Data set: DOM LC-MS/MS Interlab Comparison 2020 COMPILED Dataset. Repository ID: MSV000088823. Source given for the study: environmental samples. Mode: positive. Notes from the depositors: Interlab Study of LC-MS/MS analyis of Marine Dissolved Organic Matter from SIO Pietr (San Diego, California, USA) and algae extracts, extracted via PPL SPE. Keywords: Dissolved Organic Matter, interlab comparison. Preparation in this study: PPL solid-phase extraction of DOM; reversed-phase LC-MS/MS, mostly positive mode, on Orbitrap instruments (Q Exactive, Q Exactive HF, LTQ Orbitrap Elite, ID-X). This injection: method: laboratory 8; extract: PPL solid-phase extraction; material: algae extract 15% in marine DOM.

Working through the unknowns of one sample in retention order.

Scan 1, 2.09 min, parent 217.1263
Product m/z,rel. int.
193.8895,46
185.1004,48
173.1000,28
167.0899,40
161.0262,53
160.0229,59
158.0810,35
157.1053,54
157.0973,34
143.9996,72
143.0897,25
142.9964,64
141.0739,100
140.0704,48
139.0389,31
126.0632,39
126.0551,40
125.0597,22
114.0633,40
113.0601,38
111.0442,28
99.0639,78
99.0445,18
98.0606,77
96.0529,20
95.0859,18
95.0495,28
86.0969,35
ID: Ion formula C10H18NO4+; adduct and structure open. The selected precursor is its M+1 isotope peak.

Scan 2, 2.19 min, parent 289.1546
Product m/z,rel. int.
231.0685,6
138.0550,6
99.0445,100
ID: Ion formula probably C16H21N2O3+.

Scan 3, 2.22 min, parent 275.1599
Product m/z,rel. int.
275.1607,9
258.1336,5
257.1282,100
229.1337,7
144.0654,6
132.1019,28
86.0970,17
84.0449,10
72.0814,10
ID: C12H23N2O5+; most likely C12H22N2O5 as [M+H]+. No structure assigned.

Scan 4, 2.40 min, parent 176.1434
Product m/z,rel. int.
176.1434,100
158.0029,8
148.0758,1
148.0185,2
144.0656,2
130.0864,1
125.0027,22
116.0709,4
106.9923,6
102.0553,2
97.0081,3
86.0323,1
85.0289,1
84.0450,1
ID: No annotation.

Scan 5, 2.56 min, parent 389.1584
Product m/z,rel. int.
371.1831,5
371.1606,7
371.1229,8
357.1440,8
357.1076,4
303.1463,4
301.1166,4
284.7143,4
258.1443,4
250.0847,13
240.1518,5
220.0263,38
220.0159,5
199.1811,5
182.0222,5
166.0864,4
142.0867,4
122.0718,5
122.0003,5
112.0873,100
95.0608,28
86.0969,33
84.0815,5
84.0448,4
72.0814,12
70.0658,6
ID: Small ions: 112.0873 C5H10N3+, 95.0608 C5H7N2+, 86.0969 C5H12N+, 72.0814 C4H10N+, 70.0658 C4H8N+.

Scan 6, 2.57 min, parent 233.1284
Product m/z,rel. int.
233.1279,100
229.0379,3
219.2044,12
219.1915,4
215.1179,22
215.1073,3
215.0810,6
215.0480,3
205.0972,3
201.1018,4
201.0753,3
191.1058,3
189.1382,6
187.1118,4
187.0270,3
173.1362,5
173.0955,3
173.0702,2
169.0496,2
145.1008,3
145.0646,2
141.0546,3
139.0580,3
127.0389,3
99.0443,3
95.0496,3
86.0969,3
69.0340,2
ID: Ion formula probably C13H17N2O2+. This scan alone may not settle the call.

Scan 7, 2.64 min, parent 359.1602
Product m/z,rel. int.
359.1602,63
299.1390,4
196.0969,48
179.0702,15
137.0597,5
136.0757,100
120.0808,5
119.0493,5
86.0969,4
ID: [M+H]+ of C19H22N2O5; a weak lead is COC(=O)C(Cc1ccc(O)cc1)NC(=O)C(N)Cc1ccc(O)cc1 or something close to it.
Ranked candidates for C19H22N2O5 [M+H]+: COC(=O)C(Cc1ccc(O)cc1)NC(=O)C(N)Cc1ccc(O)cc1 (0.55) | none of these (0.45)

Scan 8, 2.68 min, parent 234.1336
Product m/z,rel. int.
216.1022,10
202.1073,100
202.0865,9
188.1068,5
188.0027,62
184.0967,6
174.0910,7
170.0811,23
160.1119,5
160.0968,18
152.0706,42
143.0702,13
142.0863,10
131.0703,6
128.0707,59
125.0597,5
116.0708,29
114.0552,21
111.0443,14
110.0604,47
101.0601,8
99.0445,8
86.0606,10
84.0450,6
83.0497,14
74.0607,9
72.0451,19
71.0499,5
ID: [M+H]+ of C10H19NO5; a weak lead is N-(4-hydroxy-5,6-dimethoxy-2-methyloxan-3-yl)acetamide, COC1OC(C)C(NC(C)=O)C(O)C1OC or something close to it. Likely class: Organooxygen compounds.

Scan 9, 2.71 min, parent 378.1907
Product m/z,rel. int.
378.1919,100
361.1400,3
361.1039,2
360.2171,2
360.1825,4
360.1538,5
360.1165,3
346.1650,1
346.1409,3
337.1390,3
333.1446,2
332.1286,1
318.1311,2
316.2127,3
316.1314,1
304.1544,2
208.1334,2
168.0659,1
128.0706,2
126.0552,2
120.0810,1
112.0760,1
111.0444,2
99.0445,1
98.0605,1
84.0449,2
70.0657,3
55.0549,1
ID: Losses from the precursor: CH4O to 346.1650. Small ions: 128.0706 C6H10NO2+, 126.0552 C6H8NO2+, 111.0444 C6H7O2+, 84.0449 C4H6NO+, 70.0657 C4H8N+.

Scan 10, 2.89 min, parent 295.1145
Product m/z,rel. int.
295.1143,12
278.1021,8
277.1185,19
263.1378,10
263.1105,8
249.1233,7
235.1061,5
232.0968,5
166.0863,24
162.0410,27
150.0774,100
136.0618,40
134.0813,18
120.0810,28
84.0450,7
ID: C11H15N6O4+; most likely C11H14N6O4 as [M+H]+. No structure assigned.
Ranked candidates for C11H14N6O4 [M+H]+: NC(=O)Nc1ncnc2c1ncn2C1CC(O)C(CO)O1 (0.23) | none of these (0.77)

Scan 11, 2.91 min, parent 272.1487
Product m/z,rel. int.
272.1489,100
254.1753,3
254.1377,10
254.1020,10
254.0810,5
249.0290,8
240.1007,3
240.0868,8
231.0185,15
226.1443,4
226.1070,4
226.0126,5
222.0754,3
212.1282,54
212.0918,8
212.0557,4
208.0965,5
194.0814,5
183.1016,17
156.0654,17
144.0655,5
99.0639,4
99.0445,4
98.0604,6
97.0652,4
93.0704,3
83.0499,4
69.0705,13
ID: C13H22NO5+; most likely C13H21NO5 as [M+H]+. No structure assigned.

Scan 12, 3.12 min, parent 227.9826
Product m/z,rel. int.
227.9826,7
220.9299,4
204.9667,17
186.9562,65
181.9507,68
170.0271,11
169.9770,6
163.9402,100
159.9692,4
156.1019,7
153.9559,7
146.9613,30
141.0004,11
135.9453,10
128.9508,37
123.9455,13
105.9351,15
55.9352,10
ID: Likely inorganic or metal-containing ion.

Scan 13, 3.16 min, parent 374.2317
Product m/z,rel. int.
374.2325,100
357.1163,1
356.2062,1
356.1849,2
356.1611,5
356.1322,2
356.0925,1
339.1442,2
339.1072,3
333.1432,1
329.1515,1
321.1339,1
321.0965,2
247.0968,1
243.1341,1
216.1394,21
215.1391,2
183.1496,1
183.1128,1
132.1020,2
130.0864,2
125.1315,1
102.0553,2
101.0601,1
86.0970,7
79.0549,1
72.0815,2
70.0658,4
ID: Candidate ion formulas, none certain: C22H32NO4+ (43% of fragment height). Small ions: 132.1020 C6H14NO2+, 130.0864 C6H12NO2+, 102.0553 C4H8NO2+, 86.0970 C5H12N+, 72.0815 C4H10N+.

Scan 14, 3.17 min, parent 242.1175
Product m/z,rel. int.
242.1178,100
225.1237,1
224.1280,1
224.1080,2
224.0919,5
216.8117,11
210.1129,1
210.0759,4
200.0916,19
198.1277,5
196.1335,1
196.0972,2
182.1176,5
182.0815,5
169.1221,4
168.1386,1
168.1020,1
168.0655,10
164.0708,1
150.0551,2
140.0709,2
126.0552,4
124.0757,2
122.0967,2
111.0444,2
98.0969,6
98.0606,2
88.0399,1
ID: Ion formula probably C15H16NO2+. This scan alone may not settle the call.

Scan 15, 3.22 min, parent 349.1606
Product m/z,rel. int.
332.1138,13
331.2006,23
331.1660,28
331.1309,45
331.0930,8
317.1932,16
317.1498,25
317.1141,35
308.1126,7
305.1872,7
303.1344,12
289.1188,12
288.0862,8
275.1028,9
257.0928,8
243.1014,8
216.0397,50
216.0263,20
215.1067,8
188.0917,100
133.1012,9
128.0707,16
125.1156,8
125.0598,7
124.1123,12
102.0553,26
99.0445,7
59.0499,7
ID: [M+H]+ of C14H24N2O8; a weak lead is O=C(O)CCN(CCC(=O)O)CCN(CCC(=O)O)CCC(=O)O or something close to it.
